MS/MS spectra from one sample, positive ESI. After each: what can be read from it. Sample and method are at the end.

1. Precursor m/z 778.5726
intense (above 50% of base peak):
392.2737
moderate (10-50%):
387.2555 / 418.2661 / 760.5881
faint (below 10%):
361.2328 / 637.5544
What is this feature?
Tentative composition C45H81NO7P+. A better scan would help confirm this. It comes off at 21.9 min.

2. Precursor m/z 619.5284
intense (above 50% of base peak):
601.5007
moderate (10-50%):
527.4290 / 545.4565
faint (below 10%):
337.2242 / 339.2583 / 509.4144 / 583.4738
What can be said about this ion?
Tentative composition C39H71O5+. A better scan would help confirm this. Some main peaks are unassigned, so the spectrum may be mixed. It comes off at 22.5 min.

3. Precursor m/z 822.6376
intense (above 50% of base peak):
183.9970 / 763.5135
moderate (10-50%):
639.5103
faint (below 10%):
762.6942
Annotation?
Tentative composition C48H89NO7P+. A better scan would help confirm this. Some main peaks are unassigned, so the spectrum may be mixed. It comes off at 21.8 min.

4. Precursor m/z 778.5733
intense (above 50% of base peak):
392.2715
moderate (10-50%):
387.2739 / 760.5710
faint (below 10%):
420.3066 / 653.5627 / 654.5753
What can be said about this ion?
Composition C45H81NO7P+; not identified further. Likely class: Glycerophospholipids. A better scan would help confirm this. Confidence 0.95. It comes off at 22.4 min.

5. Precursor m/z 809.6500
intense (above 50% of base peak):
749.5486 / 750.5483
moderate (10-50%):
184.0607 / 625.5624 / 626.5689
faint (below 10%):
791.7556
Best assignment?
Tentative composition C47H90N2O6P+. A better scan would help confirm this. Some main peaks are unassigned, so the spectrum may be mixed. It comes off at 21.3 min.

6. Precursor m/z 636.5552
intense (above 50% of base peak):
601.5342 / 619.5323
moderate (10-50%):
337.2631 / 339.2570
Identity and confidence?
Tentative composition C39H74NO5+. It comes off at 22.5 min.

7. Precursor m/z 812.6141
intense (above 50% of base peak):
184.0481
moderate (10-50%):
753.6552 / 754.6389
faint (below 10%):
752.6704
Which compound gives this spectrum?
Composition C46H87NO8P+; not identified further. A better scan would help confirm this. It comes off at 21.9 min.

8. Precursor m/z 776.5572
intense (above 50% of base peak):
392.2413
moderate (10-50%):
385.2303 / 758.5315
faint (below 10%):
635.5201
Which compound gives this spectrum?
Tentative composition C45H79NO7P+. It comes off at 21.7 min.

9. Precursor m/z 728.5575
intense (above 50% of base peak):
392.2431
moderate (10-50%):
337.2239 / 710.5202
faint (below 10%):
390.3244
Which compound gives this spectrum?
Tentative composition C41H79NO7P+. A better scan would help confirm this. It comes off at 22.1 min.

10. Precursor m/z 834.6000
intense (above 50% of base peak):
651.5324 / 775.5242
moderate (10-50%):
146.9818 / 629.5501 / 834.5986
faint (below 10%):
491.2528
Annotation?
Tentative composition C46H86NNaO8P+. Confidence 0.59. It comes off at 21.5 min.
Peak assignments: m/z 834.5986 C46H86NNaO8P+ precursor; m/z 775.5242 C43H77NaO8P+; m/z 146.9818 C2H5NaO4P+

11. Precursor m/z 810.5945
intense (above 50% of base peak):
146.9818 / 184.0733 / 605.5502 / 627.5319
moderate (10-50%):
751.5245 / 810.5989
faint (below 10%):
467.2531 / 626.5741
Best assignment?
Tentative composition C44H86NNaO8P+. A better scan would help confirm this. Confidence 0.87. It comes off at 22.1 min.
Peak assignments: m/z 810.5989 C44H86NNaO8P+ precursor; m/z 751.5245 C41H77NaO8P+; m/z 605.5502 C39H73O4+; m/z 467.2531 C23H41NaO6P+; m/z 146.9818 C2H5NaO4P+

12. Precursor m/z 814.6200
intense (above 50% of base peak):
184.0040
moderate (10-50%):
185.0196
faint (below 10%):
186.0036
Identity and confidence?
Tentative composition C46H87NO8P+. The selected precursor is its M+2 isotope peak. It comes off at 21.7 min.

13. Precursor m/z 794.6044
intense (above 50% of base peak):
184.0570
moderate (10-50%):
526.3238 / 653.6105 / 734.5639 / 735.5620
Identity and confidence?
Tentative composition C46H85NO7P+. It comes off at 21.7 min.

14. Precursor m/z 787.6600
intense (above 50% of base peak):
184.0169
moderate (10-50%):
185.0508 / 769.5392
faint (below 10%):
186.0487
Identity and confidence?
Tentative composition C45H90N2O6P+. The selected precursor is its M+2 isotope peak. It comes off at 22.1 min.

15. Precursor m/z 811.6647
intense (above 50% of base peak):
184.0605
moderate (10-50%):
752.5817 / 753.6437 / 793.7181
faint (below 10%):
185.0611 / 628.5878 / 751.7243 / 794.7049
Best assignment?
Tentative composition C47H92N2O6P+. A better scan would help confirm this. It comes off at 22.2 min.

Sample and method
Source: Homo sapiens
Instrument: LTQ Velos ETD
Study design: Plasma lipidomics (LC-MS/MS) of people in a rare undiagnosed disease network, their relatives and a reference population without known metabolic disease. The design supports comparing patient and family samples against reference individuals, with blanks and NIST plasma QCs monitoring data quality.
Material: blood plasma
Method: LC-MS/MS lipidomics positive mode
Clinical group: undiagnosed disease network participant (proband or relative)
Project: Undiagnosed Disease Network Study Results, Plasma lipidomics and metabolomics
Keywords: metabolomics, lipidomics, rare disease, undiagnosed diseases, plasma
